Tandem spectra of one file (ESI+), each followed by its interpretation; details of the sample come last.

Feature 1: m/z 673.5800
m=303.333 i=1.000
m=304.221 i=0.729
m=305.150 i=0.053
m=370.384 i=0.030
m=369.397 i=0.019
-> Tentative composition C45H76NaO2+. The selected precursor is its M+2 isotope peak. It comes off at 1723 s.

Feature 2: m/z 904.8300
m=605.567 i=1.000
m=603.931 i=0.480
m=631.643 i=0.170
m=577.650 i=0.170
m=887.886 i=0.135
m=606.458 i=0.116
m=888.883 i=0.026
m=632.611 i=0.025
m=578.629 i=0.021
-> Tentative composition C57H110NO6+. It comes off at 1725 s.

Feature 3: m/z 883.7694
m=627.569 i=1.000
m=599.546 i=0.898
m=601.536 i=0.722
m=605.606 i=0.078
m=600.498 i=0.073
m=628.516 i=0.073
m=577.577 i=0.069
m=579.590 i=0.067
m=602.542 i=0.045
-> Composition C55H104NaO6+; not identified further. This scan alone may not settle the call. It comes off at 1730 s.

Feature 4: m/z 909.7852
m=627.601 i=1.000 (C41H80NaO2+)
m=625.601 i=0.766
m=628.583 i=0.096
m=626.571 i=0.090
m=605.623 i=0.076 (C41H81O2+)
m=603.599 i=0.060
m=629.599 i=0.060
m=653.610 i=0.056
m=608.589 i=0.040
m=609.638 i=0.040
m=579.613 i=0.040
m=578.702 i=0.038
m=599.571 i=0.036
-> C57H106NaO6+; most likely C57H106O6 as [M+Na]+. No structure assigned. Class: Glycerolipids. This scan alone may not settle the call. It comes off at 1734 s.

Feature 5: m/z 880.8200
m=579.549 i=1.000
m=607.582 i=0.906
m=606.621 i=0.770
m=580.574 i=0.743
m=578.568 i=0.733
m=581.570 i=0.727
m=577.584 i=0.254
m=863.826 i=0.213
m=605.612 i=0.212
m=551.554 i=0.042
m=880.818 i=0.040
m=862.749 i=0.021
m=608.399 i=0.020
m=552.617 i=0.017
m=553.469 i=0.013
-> Composition C55H108NO6+; not identified further. The selected precursor is its M+2 isotope peak. It comes off at 1729 s.

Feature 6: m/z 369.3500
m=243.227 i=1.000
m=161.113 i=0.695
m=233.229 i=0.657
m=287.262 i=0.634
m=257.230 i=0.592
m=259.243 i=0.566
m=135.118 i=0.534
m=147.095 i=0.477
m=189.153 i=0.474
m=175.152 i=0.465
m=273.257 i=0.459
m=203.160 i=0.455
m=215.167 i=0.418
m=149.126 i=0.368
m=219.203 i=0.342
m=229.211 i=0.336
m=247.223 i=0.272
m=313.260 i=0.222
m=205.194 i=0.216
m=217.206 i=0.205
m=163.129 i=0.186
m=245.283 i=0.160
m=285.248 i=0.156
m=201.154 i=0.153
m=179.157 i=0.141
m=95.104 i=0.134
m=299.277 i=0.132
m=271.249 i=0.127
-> Tentative composition C27H45+. This scan alone may not settle the call. Some main peaks are unassigned, so the spectrum may be mixed. It comes off at 1734 s.

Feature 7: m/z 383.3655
m=383.365 i=1.000 (precursor)
m=161.132 i=0.199 (C12H17+)
m=147.117 i=0.188 (C11H15+)
m=135.117 i=0.148 (C10H15+)
m=175.148 i=0.096 (C13H19+)
m=149.132 i=0.095 (C11H17+)
m=109.101 i=0.085 (C8H13+)
m=243.210 i=0.078 (C18H27+ loss of C10H20)
m=215.179 i=0.073 (C16H23+ loss of C12H24)
m=257.226 i=0.070 (C19H29+ loss of C9H18)
m=189.163 i=0.067 (C14H21+ loss of C14H26)
m=203.179 i=0.065 (C15H23+ loss of C13H24)
m=95.085 i=0.063 (C7H11+)
m=273.257 i=0.057 (C20H33+ loss of C8H14)
m=163.148 i=0.056 (C12H19+)
m=123.117 i=0.056 (C9H15+)
m=121.101 i=0.046 (C9H13+)
m=247.242 i=0.046 (C18H31+ loss of C10H16)
m=301.289 i=0.044 (C22H37+ loss of C6H10)
m=229.195 i=0.041 (C17H25+ loss of C11H22)
m=201.164 i=0.037 (C15H21+ loss of C13H26)
m=217.195 i=0.037 (C16H25+ loss of C12H22)
m=287.273 i=0.037 (C21H35+ loss of C7H12)
m=133.101 i=0.037 (C10H13+)
m=97.101 i=0.029 (C7H13+)
m=137.132 i=0.029 (C10H17+)
m=261.257 i=0.026 (C19H33+ loss of C9H14)
m=233.226 i=0.025 (C17H29+ loss of C11H18)
-> Composition C28H47+; not identified further. Class: Steroids and steroid derivatives. It comes off at 1732 s.
Candidates, with the chance of each: Campesterol, CC(C)C(C)CCC(C)C1CCC2C3CC=C4CC(O)CCC4(C)C3CCC12C as [M+H-H2O]+: 30%; 6alpha-hydroxycampestanol, CC(C)C(C)CCC(C)C1CCC2C3CC(O)C4CC(O)CCC4(C)C3CCC12C as [M+H-2H2O]+: 4%; something else: 66%

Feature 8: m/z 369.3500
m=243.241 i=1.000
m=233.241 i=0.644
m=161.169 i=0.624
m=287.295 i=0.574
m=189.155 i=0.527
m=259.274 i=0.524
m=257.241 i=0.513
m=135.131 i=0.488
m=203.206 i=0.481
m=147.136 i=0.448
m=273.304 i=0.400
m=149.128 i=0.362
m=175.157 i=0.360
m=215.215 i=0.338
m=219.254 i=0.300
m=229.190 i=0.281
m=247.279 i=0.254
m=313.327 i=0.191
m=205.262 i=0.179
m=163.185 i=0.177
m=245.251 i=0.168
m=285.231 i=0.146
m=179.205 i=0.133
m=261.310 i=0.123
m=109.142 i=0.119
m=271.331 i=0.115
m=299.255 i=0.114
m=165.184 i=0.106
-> Composition C27H45+; not identified further. This scan alone may not settle the call. Some main peaks are unassigned, so the spectrum may be mixed. It comes off at 1725 s.

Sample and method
Sample origin: Homo sapiens
MS platform: LTQ Velos ETD
Run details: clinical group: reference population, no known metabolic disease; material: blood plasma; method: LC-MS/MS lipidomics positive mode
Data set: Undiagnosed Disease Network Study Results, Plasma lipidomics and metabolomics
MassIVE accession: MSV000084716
